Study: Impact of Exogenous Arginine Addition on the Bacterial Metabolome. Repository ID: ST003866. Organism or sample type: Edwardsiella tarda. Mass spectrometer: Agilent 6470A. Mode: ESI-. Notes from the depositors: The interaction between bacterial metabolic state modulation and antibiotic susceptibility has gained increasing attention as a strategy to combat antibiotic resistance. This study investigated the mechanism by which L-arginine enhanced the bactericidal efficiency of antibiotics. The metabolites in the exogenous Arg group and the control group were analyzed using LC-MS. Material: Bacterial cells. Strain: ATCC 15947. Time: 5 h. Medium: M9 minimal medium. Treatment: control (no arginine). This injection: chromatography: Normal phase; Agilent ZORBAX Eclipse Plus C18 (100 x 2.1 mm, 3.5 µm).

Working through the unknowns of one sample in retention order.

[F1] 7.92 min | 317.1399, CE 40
tall (over 20%): 112.9845 [C2H2NaO4-] | medium (5 to 20%): 180.9722, 249.1525 [C12H25O3S- loss of CHNaO2] | short (up to 5%): 79.9561
Result: Tentatively 1-dodecanesulfonic acid, CCCCCCCCCCCCS(=O)(=O)O or a related isomer (C12H26O3S, [M-H+HCOONa]-). Another ion of the same compound would help confirm this. The spectrum may be mixed.

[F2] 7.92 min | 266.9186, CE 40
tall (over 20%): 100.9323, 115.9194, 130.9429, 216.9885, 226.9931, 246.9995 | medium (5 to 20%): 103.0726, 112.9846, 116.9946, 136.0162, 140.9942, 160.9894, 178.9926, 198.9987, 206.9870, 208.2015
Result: Reads as metal adduct ion. The spectrum may be mixed.

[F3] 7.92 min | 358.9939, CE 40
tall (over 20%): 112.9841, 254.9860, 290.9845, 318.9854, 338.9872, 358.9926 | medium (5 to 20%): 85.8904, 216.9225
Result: Reads as inorganic or metal-containing ion.

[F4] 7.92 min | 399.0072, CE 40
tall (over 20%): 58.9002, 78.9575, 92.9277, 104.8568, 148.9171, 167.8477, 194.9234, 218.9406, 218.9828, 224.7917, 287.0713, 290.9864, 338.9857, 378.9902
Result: Reads as inorganic or metal-containing ion. The spectrum may be mixed.

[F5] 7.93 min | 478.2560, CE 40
tall (over 20%): 78.9576 [O3P-], 206.8968, 237.2225 [C16H29O-], 281.2128 [C17H29O3-], 281.2458 [C18H33O2-], 478.2578 [C22H41NO8P- precursor] | medium (5 to 20%): 161.9694, 196.0369 [C5H11NO5P-], 216.0193, 225.1842 [C14H25O2-], 240.9985, 310.2421, 312.8224
Result: Best ion formula, uncertain: C22H41NO8P-.
Candidates for C22H42NO8P [M-H]-, with the chance of each: CCCCC=CCCCCCCCC(=O)OCC(O)COP(=O)(O)OCCNC(=O)CC: 0.17 | CCCCCC=CCCCCCCCC(=O)NCCOP(=O)(O)OCC(O)COC(C)=O: 0.05 | CCCCCC=CCCCCCCCC(=O)OCC(O)COP(=O)(O)OCCNC(C)=O: 0.04 | none of these: 0.74

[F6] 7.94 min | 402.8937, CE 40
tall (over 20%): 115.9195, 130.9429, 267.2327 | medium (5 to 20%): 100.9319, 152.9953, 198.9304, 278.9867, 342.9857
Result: Reads as inorganic or metal-containing ion. The spectrum may be mixed.

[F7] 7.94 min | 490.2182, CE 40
tall (over 20%): 225.1854 [C14H25O2-], 422.2311 [C19H37NO7P- loss of CHNaO2] | medium (5 to 20%): 78.9577 [O3P-], 140.0107, 196.0372
Result: Tentatively the lipid LPE 14:1 (C19H38NO7P, [M-H+HCOONa]-). Another ion of the same compound would help confirm this.

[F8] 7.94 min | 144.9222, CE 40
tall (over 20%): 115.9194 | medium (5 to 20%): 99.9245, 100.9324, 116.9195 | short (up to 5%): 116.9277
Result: Reads as inorganic or metal-containing ion.

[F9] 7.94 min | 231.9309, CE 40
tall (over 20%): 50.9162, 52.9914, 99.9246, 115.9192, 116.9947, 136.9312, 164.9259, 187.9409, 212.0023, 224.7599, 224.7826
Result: Reads as inorganic or metal-containing ion.

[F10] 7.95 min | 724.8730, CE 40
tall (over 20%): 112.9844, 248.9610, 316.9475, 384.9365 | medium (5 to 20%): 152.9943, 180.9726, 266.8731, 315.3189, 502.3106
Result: Likely salt cluster ion: C11H7O18F6Na8-.

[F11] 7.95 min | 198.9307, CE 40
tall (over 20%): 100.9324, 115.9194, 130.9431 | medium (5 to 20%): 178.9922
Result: Reads as inorganic or metal-containing ion.

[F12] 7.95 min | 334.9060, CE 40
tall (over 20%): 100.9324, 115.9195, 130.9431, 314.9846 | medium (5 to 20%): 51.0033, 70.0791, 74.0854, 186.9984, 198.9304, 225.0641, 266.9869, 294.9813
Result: Reads as inorganic or metal-containing ion. The spectrum may be mixed.

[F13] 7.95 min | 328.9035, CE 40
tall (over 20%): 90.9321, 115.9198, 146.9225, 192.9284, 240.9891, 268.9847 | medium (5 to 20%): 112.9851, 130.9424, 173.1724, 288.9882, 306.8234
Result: Reads as inorganic or metal-containing ion. The spectrum may be mixed.

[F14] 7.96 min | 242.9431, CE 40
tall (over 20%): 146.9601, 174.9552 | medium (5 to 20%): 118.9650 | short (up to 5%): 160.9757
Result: Reads as inorganic or metal-containing ion. This scan alone may not settle the call.

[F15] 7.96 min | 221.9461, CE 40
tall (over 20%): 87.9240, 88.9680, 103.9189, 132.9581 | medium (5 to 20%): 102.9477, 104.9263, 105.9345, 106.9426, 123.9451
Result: Reads as inorganic or metal-containing ion.
